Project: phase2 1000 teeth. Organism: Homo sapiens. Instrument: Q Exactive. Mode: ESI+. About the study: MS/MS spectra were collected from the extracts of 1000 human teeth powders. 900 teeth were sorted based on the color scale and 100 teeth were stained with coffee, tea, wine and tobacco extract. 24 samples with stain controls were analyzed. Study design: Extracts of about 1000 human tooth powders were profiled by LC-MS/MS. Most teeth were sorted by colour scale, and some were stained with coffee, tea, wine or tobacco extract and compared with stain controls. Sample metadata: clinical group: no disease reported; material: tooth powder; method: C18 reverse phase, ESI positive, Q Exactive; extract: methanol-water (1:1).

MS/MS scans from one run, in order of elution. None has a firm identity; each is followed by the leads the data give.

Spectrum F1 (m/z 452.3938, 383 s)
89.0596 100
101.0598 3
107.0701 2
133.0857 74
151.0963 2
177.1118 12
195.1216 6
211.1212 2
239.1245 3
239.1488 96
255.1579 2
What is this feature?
Likely CCCCCCCCCCCCCCOCCOCCOCCOCCOCCO or a close isomer (C24H50O6, [M+NH4]+).
Candidates for C24H50O6 [M+NH4]+, with the chance of each: CCCCCCCCCCCCCCOCCOCCOCCOCCOCCO, p=0.75 | none of these, p=0.25
Fragment ions: m/z 195.1216 C8H19O5+ | m/z 239.1488 C10H23O6+

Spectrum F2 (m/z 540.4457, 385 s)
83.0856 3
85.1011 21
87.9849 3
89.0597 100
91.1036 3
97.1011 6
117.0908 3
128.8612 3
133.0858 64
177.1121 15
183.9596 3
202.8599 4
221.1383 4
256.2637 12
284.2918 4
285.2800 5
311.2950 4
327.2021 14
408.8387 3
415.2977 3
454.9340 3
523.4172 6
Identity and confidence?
[M+NH4]+ of C28H58O8; a weak lead is CCCCCCCCCCCCCCOCCOCCOCCOCCOCCOCCOCCO or something close to it.
Candidates for C28H58O8 [M+NH4]+, with the chance of each: CCCCCCCCCCCCCCOCCOCCOCCOCCOCCOCCOCCO, p=0.57 | none of these, p=0.43
Fragment ions: m/z 85.1011 C6H13+ | m/z 97.1011 C7H13+ | m/z 256.2637 C16H34NO+ | m/z 327.2021 C14H31O8+

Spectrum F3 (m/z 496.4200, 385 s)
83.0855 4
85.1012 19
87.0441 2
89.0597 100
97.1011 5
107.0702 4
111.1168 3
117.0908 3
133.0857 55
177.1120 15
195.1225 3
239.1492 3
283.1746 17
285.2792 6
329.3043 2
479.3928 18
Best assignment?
[M+NH4]+ of C26H54O7; a weak lead is 3,6,9,12,15,18-Hexaoxadotriacontan-1-ol, CCCCCCCCCCCCCCOCCOCCOCCOCCOCCOCCO or something close to it.
Candidates for C26H54O7 [M+NH4]+, with the chance of each: 3,6,9,12,15,18-Hexaoxadotriacontan-1-ol, CCCCCCCCCCCCCCOCCOCCOCCOCCOCCOCCO, p=0.59 | none of these, p=0.41
Fragment ions: m/z 85.1012 C6H13+ | m/z 97.1011 C7H13+ | m/z 283.1746 C12H27O7+ | m/z 479.3928 C26H55O7+ loss of NH3

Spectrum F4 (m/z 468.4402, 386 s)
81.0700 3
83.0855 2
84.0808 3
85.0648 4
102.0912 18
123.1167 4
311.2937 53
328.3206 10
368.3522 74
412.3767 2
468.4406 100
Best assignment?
Likely CCCCCCCCCCCCCCCCCC(=O)OCCN1C(C)(C)CC(O)CC1(C)C or a close isomer (C29H57NO3, [M+H]+).
Candidates for C29H57NO3 [M+H]+, with the chance of each: CCCCCCCCCCCCCCCCCC(=O)OCCN1C(C)(C)CC(O)CC1(C)C, p=0.71 | none of these, p=0.29
Fragment ions: m/z 81.0700 C6H9+ | m/z 84.0808 C5H10N+ | m/z 85.0648 C5H9O+ | m/z 102.0912 C5H12NO+ | m/z 123.1167 C9H15+ | m/z 311.2937 C20H39O2+ | m/z 328.3206 C20H42NO2+ | m/z 368.3522 C23H46NO2+ | m/z 468.4406 C29H58NO3+ precursor

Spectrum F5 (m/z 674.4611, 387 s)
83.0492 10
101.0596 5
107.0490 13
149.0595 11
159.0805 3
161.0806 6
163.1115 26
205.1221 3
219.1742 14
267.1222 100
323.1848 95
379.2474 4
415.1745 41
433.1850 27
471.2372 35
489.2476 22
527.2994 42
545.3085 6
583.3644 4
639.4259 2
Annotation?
Likely CC(C)(C)c1cc(CCC(=O)OCC(CO)(CO)COC(=O)CCc2cc(C(C)(C)C)c(O)c(C(C)(C)C)c2)cc(C(C)(C)C)c1O (C39H60O8, [M+NH4]+).
Candidates for C39H60O8 [M+NH4]+, with the chance of each: CC(C)(C)c1cc(CCC(=O)OCC(CO)(CO)COC(=O)CCc2cc(C(C)(C)C)c(O)c(C(C)(C)C)c2)cc(C(C)(C)C)c1O, p=0.77 | none of these, p=0.23
Fragment ions: m/z 83.0492 C5H7O+ | m/z 101.0596 C5H9O2+ | m/z 107.0490 C7H7O+ hydroxybenzyl | m/z 149.0595 C9H9O2+ | m/z 161.0806 C7H13O4+ | m/z 163.1115 C11H15O+ | m/z 219.1742 C15H23O+ from *Cc1cc(C(C)(C)C)c(O)c(C(C)(C)C)c1 | m/z 267.1222 C14H19O5+ | m/z 323.1848 C18H27O5+ | m/z 379.2474 C22H35O5+ | m/z 433.1850 C23H29O8+ | m/z 489.2476 C27H37O8+ | m/z 545.3085 C31H45O8+

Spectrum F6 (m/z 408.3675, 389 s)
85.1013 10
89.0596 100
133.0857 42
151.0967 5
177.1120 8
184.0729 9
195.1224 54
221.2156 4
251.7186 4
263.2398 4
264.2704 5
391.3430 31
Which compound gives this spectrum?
[M+NH4]+ of C22H46O5; a weak lead is 2-[2-[2-(2-tetradecoxyethoxy)ethoxy]ethoxy]ethanol, CCCCCCCCCCCCCCOCCOCCOCCOCCO or something close to it.
Candidates for C22H46O5 [M+NH4]+, with the chance of each: 2-[2-[2-(2-tetradecoxyethoxy)ethoxy]ethoxy]ethanol, CCCCCCCCCCCCCCOCCOCCOCCOCCO, p=0.67 | none of these, p=0.33
Fragment ions: m/z 85.1013 C6H13+ | m/z 151.0967 C6H15O4+ | m/z 195.1224 C8H19O5+

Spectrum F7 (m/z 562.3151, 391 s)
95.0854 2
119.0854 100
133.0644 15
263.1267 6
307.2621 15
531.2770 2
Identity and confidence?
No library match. Ranked ion formulas (unconfirmed): C34H44NO6+ 0.76. Under C34H44NO6+: fragments: 307.2621 C20H35O2+, 263.1267 C15H19O4+, 133.0644 C9H9O+, 119.0854 C9H11+.

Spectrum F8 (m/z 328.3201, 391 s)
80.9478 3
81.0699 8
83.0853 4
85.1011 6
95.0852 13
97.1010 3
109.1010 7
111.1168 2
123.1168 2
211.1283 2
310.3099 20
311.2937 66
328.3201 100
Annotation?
Likely NAE 18:0, CCCCCCCCCCCCCCCCCC(=O)NCCO or a close isomer (C20H41NO2, [M+H]+).
Candidates for C20H41NO2 [M+H]+, with the chance of each: NAE 18:0, CCCCCCCCCCCCCCCCCC(=O)NCCO, p=0.82 | none of these, p=0.18
Fragment ions: m/z 81.0699 C6H9+ | m/z 83.0853 C6H11+ | m/z 85.1011 C6H13+ | m/z 95.0852 C7H11+ | m/z 97.1010 C7H13+ | m/z 109.1010 C8H13+ | m/z 310.3099 C20H40NO+ loss of H2O | m/z 311.2937 C20H39O2+ loss of NH3 | m/z 328.3201 C20H42NO2+ precursor

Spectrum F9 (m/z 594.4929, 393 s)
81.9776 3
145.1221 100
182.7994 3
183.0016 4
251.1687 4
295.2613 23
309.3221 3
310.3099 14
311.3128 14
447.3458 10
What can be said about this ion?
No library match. Ranked ion formulas (unconfirmed): C32H68NO8+ 0.19. Fragments with one fitting formula: 145.1221 C8H17O2+.

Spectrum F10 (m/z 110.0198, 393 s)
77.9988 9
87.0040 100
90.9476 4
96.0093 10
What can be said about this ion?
Likely magnesium adduct ion: MgC2H4N3O+.

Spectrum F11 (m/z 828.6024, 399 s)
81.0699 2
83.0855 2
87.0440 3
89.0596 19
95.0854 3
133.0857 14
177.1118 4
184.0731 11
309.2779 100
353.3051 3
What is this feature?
[M+NH4]+ of C42H82O14; a weak lead is CCCCCCCCC=CCCCCCCCC(=O)OCCOCCOCCOCCOCCOCCOCCOCCOCCOCCOCCOCCO or something close to it.
Candidates for C42H82O14 [M+NH4]+, with the chance of each: CCCCCCCCC=CCCCCCCCC(=O)OCCOCCOCCOCCOCCOCCOCCOCCOCCOCCOCCOCCO, p=0.67 | none of these, p=0.33
Fragment ions: m/z 89.0596 C4H9O2+ | m/z 133.0857 C6H13O3+ | m/z 177.1118 C8H17O4+ | m/z 184.0731 C9H12O4+• | m/z 309.2779 C20H37O2+

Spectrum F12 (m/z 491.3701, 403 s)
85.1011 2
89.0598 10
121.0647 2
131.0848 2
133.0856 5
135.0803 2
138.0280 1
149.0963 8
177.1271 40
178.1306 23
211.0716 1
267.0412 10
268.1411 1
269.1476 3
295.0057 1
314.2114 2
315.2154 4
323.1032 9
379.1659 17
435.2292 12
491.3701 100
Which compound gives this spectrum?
Best ion formula, uncertain: C28H52NaO5+. A better scan would help confirm this.

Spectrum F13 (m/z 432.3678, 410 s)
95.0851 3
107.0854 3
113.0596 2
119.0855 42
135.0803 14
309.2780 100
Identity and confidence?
Ion C24H50NO5+, likely [M+NH4]+ of C24H46O5; structure open. Some main peaks are unassigned, so the spectrum may be mixed.

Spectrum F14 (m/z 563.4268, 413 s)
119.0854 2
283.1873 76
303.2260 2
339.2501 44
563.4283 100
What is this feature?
Ion C32H60NaO6+, likely [M+Na]+ of C32H60O6; structure open. Another ion of the same compound would help confirm this.
Fragment ions: m/z 283.1873 C14H28NaO4+ | m/z 339.2501 C18H36NaO4+ | m/z 563.4283 C32H60NaO6+ precursor

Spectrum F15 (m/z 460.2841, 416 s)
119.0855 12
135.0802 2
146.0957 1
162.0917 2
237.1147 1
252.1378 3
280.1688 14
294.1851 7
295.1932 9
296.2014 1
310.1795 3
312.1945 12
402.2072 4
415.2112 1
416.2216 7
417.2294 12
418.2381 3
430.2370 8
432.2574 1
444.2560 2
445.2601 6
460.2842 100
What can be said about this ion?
Best ion formula, uncertain: C30H38NO3+. A better scan would help confirm this.
Fragment ions: m/z 119.0855 C9H11+ | m/z 135.0802 C9H11O+ | m/z 146.0957 C10H12N+ | m/z 162.0917 C10H12NO+ | m/z 252.1378 C17H18NO+ | m/z 280.1688 C19H22NO+ | m/z 294.1851 C20H24NO+ | m/z 295.1932 C20H25NO+• | m/z 296.2014 C20H26NO+ | m/z 310.1795 C20H24NO2+ | m/z 312.1945 C20H26NO2+ | m/z 402.2072 C26H28NO3+ loss of C4H10 | m/z 416.2216 C27H30NO3+ loss of C3H8 | m/z 417.2294 C27H31NO3+• | m/z 418.2381 C27H32NO3+ loss of C3H6 | m/z 430.2370 C28H32NO3+ loss of C2H6 | m/z 445.2601 C29H35NO3+• | m/z 460.2842 C30H38NO3+ precursor

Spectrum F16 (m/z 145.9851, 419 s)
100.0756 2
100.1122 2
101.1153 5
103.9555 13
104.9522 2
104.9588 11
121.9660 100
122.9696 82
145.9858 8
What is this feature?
Likely inorganic or metal-containing ion.

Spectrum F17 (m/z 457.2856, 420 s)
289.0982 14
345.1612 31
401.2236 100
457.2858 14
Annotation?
Ion C28H42O3P+, likely [M+H]+ of C28H41O3P; structure open.
Candidates for C28H41O3P [M+H]+, with the chance of each: CC(C)(C)c1cc(C(C)(C)C)c2op(O)oc3c(C(C)(C)C)cc(C(C)(C)C)cc3c2c1, p=0.27 | none of these, p=0.73
Fragment ions: m/z 289.0982 C16H18O3P+ | m/z 345.1612 C20H26O3P+ | m/z 401.2236 C24H34O3P+ loss of C4H8 | m/z 457.2858 C28H42O3P+ precursor

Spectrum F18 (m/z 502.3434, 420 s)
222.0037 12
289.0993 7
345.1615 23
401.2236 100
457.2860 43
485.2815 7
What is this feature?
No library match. Ranked ion formulas (unconfirmed): C30H49NO3P+ 0.45. Mass differences fit C2H7N to 457.2860.

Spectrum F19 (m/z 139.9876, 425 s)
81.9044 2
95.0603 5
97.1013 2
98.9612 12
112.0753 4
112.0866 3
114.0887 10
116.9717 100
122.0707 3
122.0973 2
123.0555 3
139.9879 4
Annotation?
Likely inorganic or metal-containing ion. A better scan would help confirm this.

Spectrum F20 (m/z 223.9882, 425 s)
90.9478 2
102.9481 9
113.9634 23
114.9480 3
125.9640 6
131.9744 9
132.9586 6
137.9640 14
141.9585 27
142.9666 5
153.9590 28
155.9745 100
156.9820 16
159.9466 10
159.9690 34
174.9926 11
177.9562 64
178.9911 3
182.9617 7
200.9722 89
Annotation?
Likely inorganic or metal-containing ion.

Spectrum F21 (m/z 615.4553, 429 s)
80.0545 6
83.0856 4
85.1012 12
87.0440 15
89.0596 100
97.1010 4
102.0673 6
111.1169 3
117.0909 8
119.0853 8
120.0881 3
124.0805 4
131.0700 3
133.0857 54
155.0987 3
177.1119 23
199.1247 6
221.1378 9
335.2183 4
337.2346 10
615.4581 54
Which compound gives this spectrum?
Best ion formula, uncertain: C36H64NaO6+. A better scan would help confirm this.
Fragment ions: m/z 83.0856 C6H11+ | m/z 85.1012 C6H13+ | m/z 87.0440 C4H7O2+ | m/z 117.0909 C6H13O2+ | m/z 119.0853 C9H11+ | m/z 335.2183 C18H32NaO4+ | m/z 337.2346 C18H34NaO4+ | m/z 615.4581 C36H64NaO6+ precursor

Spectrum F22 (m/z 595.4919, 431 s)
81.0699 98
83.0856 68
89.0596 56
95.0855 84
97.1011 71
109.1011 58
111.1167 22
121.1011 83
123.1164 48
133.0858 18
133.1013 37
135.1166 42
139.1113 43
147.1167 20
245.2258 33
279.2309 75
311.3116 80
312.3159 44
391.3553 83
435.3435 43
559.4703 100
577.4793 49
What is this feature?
Ion C36H67O6+, likely [M+H]+ of C36H66O6; structure open.
Fragment ions: m/z 81.0699 C6H9+ | m/z 83.0856 C6H11+ | m/z 95.0855 C7H11+ | m/z 97.1011 C7H13+ | m/z 109.1011 C8H13+ | m/z 111.1167 C8H15+ | m/z 121.1011 C9H13+ | m/z 123.1164 C9H15+ | m/z 133.1013 C10H13+ | m/z 135.1166 C10H15+ | m/z 139.1113 C9H15O+ | m/z 147.1167 C11H15+ | m/z 245.2258 C18H29+ | m/z 279.2309 C18H31O2+ | m/z 391.3553 C26H47O2+ | m/z 559.4703 C36H63O4+ loss of 2 H2O
